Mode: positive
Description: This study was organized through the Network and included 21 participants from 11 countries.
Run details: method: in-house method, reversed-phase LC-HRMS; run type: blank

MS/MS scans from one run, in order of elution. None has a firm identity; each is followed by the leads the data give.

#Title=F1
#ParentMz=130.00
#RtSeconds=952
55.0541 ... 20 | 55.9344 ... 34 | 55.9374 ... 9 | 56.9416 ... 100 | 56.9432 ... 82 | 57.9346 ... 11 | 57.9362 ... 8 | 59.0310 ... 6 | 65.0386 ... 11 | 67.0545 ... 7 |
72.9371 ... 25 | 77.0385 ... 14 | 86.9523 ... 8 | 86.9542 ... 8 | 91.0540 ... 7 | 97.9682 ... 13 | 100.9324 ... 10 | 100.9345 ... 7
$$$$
Not annotated.

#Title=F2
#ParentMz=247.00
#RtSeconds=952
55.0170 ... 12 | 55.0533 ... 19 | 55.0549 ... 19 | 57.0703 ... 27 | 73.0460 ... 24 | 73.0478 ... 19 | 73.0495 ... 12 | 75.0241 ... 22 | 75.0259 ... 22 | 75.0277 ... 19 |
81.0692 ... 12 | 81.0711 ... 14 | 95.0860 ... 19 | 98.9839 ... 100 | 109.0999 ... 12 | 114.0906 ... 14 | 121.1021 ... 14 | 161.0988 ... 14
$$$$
No confident match or formula.

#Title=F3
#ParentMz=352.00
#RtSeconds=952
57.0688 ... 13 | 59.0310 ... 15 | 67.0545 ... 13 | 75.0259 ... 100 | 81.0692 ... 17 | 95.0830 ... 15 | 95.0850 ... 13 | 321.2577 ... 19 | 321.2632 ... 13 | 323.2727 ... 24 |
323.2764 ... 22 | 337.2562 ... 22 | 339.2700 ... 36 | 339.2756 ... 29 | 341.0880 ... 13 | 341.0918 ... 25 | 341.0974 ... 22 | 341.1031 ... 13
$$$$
Fragments with one fitting formula: 67.0545 C5H7+.

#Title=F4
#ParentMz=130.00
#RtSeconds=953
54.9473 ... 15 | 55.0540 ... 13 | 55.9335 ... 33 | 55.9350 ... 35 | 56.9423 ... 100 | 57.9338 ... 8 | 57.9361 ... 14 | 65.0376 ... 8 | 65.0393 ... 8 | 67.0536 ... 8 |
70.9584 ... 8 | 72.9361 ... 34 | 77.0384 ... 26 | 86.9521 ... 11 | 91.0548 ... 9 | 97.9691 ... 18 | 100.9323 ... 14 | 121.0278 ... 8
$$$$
Unassigned.

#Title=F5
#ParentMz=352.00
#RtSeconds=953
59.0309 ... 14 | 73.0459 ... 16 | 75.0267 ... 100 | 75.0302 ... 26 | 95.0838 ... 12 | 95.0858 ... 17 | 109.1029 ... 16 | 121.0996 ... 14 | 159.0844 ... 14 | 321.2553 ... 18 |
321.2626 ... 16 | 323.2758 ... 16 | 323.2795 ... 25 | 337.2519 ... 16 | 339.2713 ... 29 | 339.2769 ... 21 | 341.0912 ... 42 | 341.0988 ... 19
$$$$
Fragments with one fitting formula: 95.0858 C7H11+.

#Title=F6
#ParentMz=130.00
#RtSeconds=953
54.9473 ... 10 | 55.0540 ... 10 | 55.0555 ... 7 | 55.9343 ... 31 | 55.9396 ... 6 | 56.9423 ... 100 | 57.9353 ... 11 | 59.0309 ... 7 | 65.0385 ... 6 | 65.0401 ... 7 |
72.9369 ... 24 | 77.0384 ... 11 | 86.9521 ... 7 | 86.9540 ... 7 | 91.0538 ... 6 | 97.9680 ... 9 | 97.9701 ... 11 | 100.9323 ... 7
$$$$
No confident match or formula.

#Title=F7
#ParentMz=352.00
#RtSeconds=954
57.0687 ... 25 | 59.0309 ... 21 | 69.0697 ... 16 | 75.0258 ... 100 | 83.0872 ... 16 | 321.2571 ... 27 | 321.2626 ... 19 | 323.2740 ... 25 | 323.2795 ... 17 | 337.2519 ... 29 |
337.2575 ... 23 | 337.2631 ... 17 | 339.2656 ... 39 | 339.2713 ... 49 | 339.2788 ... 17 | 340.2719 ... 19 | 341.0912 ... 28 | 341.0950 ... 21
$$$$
Fragments with one fitting formula: 69.0697 C5H9+.

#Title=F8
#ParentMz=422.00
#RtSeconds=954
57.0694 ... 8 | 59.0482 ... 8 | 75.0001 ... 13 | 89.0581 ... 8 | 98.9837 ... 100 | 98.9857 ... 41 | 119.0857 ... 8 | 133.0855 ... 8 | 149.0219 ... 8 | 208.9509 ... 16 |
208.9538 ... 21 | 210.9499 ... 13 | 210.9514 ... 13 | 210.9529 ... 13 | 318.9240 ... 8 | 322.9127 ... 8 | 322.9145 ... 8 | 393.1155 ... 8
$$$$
Fragments with one fitting formula: 119.0857 C9H11+, 57.0694 C4H9+.

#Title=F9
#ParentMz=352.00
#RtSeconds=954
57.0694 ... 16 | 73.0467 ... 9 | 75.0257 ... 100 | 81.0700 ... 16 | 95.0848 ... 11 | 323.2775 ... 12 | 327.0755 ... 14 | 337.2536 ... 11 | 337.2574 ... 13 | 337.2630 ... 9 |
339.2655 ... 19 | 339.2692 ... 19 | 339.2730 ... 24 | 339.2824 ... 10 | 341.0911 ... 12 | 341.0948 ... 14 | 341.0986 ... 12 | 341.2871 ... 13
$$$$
Fragments with one fitting formula: 81.0700 C6H9+.

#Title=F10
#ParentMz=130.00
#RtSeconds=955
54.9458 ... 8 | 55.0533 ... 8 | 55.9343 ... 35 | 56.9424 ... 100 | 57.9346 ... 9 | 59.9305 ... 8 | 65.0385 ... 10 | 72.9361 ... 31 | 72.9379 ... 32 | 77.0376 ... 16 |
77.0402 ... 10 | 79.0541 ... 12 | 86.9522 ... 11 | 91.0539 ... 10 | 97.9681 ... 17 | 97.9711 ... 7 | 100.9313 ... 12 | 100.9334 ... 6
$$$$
Not annotated.

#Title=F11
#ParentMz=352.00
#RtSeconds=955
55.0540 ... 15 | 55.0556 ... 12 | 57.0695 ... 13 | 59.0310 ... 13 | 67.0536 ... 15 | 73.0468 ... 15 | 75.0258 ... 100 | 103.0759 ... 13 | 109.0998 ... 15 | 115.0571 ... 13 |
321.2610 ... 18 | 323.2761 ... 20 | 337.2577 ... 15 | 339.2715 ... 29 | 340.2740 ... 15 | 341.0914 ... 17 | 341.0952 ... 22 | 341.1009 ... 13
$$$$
Fragments with one fitting formula: 57.0695 C4H9+, 55.0540 C4H7+.

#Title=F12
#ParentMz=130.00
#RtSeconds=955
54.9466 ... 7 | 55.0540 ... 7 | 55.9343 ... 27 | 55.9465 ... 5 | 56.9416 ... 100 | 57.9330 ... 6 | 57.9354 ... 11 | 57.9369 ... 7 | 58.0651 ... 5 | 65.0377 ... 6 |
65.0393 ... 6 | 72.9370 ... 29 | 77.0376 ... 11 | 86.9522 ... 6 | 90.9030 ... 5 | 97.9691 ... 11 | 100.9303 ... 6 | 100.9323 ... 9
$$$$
No confident match or formula.

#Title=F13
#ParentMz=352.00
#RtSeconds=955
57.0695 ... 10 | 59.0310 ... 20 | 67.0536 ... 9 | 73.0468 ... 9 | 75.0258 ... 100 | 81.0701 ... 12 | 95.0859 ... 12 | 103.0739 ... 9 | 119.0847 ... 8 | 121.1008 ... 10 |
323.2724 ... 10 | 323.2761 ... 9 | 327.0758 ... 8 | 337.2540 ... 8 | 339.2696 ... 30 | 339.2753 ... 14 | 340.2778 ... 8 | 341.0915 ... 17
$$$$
Fragments with one fitting formula: 121.1008 C9H13+, 95.0859 C7H11+, 81.0701 C6H9+, 57.0695 C4H9+.

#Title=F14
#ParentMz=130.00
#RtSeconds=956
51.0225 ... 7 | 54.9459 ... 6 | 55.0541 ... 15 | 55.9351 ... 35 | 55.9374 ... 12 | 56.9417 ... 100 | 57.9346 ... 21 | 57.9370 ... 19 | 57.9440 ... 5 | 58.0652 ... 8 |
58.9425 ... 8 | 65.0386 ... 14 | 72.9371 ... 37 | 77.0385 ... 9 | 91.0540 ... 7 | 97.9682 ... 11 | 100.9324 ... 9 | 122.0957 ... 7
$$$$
Reads as inorganic or metal-containing ion.

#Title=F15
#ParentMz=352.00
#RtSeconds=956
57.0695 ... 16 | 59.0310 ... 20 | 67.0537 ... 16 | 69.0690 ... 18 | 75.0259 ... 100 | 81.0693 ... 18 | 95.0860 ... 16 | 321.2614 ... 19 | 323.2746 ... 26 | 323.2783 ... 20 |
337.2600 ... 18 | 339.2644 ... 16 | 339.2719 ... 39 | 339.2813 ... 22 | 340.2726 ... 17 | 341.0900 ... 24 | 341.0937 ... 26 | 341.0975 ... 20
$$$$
Fragments with one fitting formula: 95.0860 C7H11+, 57.0695 C4H9+.

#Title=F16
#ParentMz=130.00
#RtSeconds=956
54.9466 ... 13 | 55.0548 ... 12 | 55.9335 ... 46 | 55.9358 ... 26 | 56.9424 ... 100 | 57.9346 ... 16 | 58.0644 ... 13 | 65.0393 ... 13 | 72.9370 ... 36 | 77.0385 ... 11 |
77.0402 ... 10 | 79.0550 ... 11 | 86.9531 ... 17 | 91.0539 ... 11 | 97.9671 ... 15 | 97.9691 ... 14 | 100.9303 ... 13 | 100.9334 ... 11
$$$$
Unknown.

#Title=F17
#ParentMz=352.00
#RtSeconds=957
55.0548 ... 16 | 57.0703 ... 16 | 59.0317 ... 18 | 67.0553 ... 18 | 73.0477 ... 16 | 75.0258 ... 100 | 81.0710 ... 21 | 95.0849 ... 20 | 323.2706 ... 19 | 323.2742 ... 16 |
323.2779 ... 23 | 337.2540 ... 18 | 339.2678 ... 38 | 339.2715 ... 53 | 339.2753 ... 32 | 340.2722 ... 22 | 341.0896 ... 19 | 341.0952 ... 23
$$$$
Fragments with one fitting formula: 57.0703 C4H9+.

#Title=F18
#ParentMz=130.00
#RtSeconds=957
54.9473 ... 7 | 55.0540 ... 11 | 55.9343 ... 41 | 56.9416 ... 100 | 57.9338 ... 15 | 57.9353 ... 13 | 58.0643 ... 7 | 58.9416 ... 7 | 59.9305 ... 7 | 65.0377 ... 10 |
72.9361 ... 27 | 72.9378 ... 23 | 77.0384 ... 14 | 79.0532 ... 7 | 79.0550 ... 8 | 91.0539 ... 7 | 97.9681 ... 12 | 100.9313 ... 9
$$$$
Unassigned.

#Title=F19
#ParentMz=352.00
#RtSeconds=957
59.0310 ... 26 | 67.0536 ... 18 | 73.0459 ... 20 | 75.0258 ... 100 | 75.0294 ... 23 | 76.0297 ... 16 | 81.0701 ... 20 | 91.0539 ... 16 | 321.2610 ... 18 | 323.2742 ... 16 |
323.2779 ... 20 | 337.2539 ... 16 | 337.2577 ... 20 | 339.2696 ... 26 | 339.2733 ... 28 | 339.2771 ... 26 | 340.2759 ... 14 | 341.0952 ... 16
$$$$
Fragments with one fitting formula: 91.0539 C7H7+, 81.0701 C6H9+. Commonly read as 91.0539 (benzyl or tropylium), though other structures fit.

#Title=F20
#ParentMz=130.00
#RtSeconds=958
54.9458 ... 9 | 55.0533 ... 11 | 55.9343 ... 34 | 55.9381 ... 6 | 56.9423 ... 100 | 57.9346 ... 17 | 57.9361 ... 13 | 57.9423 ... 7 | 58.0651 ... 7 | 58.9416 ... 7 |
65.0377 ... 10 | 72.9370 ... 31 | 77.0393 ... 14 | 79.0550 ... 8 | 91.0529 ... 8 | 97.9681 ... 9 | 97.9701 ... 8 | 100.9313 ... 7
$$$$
Unassigned.

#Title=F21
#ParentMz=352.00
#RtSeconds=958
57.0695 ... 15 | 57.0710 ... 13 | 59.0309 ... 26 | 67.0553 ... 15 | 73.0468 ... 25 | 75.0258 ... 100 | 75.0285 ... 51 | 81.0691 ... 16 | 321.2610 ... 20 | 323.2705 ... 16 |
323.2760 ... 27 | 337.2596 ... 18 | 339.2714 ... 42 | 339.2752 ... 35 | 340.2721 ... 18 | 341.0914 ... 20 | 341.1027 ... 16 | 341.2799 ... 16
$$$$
Fragments with one fitting formula: 57.0695 C4H9+.

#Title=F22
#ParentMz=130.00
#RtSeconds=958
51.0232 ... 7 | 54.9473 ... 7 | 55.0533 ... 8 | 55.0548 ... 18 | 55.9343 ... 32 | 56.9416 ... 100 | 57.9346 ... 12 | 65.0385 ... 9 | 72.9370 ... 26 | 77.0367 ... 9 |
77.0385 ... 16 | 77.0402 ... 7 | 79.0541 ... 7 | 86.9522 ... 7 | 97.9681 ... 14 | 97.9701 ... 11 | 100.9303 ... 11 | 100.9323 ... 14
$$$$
Unassigned.

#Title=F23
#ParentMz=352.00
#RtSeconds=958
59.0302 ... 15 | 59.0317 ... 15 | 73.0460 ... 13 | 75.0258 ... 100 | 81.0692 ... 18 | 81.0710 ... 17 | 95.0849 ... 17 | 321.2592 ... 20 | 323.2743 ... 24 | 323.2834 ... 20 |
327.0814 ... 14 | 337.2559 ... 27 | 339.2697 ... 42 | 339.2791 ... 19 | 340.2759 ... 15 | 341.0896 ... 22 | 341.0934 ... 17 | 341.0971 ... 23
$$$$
No annotation.

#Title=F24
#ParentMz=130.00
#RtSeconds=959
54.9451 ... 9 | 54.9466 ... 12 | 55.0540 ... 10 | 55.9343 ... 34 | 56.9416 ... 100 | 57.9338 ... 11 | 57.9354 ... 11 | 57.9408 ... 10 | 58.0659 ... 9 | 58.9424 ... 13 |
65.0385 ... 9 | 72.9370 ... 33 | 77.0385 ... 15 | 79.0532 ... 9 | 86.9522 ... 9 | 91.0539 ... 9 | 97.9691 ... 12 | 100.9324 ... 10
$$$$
Unknown.

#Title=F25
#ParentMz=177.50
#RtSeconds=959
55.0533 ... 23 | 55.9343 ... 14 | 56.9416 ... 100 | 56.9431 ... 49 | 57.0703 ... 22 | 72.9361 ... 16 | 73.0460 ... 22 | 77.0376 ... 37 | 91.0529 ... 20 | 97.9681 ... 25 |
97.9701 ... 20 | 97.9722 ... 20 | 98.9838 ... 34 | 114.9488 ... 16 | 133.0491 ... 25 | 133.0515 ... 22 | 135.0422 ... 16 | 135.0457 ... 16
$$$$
No confident match or formula.
